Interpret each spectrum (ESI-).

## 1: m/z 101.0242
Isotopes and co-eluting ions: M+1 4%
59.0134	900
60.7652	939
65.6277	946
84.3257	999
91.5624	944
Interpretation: Composition C4H5O3-; not identified further. This scan alone may not settle the call. Some main peaks are unassigned, so the spectrum may be mixed. Observed at 1094 s. CE 35.

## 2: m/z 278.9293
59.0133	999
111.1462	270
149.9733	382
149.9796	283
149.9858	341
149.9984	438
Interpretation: Probably not a sample metabolite as such: salt cluster ion, C4H6O8ClNaK-. Confidence 0.97. Observed at 1090 s. CE 35.

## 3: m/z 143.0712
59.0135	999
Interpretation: Ion C7H11O3-, likely [M-H]- of C7H12O3; structure open. This scan alone may not settle the call. Confidence 0.77. The spectrum may be mixed. Observed at 1089 s. CE 35.
Fragment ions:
- 59.0135: C2H3O2-

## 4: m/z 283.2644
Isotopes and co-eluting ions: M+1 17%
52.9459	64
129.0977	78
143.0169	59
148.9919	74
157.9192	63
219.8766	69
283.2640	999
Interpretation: Tentative composition C18H35O2-. Observed at 1091 s. CE 35.

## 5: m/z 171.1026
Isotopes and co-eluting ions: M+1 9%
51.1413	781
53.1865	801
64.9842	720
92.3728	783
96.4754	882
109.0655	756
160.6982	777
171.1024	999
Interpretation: Tentative composition C9H15O3-. This scan alone may not settle the call. Some main peaks are unassigned, so the spectrum may be mixed. Observed at 1087 s. CE 35.

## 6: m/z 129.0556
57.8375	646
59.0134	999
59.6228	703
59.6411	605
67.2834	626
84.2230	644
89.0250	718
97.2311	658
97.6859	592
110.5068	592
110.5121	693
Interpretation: Composition C6H9O3-; not identified further. This scan alone may not settle the call. Some main peaks are unassigned, so the spectrum may be mixed. Observed at 1094 s. CE 35.

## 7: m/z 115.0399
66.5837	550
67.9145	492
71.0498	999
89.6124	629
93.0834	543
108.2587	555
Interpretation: Composition C5H7O3-; not identified further. This scan alone may not settle the call. Some main peaks are unassigned, so the spectrum may be mixed. The spectrum may be mixed. Observed at 1094 s. CE 35.

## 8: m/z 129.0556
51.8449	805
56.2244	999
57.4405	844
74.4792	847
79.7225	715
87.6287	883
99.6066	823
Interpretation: Composition C6H9O3-; not identified further. This scan alone may not settle the call. Some main peaks are unassigned, so the spectrum may be mixed. Observed at 1089 s. CE 35.

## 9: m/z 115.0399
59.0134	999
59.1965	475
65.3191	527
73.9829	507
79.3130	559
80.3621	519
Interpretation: Composition C5H7O3-; not identified further. This scan alone may not settle the call. Some main peaks are unassigned, so the spectrum may be mixed. The spectrum may be mixed. Observed at 1089 s. CE 35.

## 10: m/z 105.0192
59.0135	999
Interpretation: Composition C3H5O4-; not identified further. Confidence 1.00. Observed at 1088 s. CE 35.
Fragment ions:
- 59.0135: C2H3O2-

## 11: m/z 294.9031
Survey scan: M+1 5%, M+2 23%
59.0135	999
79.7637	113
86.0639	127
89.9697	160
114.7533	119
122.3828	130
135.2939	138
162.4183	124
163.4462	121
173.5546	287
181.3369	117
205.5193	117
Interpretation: Probably not a sample metabolite as such: salt cluster ion, C4H6O8ClK2-. This scan alone may not settle the call. Confidence 0.95. Observed at 1093 s. CE 35.

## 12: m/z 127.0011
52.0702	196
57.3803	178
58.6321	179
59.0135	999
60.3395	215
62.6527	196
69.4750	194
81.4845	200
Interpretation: Tentative composition C3H4NaO4-. Another ion of the same compound would help confirm this. Some main peaks are unassigned, so the spectrum may be mixed. Observed at 1093 s. CE 35.

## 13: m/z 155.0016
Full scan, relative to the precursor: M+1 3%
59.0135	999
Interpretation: Tentative composition C3H7O5S-. The call may need more than this one scan. Confidence 0.78. Observed at 1091 s. CE 35.
Chance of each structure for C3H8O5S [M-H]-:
- LLQ, O=S(=O)(O)CC(O)CO: 0.45
- 2,2-dihydroxypropane-1-sulfonic acid, CC(O)(O)CS(=O)(=O)O: 0.03
- other: 0.52
Fragment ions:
- 59.0135: C2H3O2-

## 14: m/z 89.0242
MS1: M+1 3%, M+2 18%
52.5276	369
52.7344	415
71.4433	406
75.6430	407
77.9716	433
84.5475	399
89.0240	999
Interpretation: Tentative composition C3H5O3-. This scan alone may not settle the call. Some main peaks are unassigned, so the spectrum may be mixed. Observed at 1092 s. CE 35.

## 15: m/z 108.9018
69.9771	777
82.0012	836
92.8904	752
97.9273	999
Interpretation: Likely inorganic or metal-containing ion. Confidence 0.65. Observed at 1094 s. CE 35.

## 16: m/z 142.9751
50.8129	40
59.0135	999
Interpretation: Tentative composition C2H4ClO5-. Another ion of the same compound would help confirm this. Confidence 0.71. The spectrum may be mixed. Observed at 1092 s. CE 35.

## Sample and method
Species: Vibrio cholerae
Mass spectrometer: Thermo Fusion Orbitrap
Sample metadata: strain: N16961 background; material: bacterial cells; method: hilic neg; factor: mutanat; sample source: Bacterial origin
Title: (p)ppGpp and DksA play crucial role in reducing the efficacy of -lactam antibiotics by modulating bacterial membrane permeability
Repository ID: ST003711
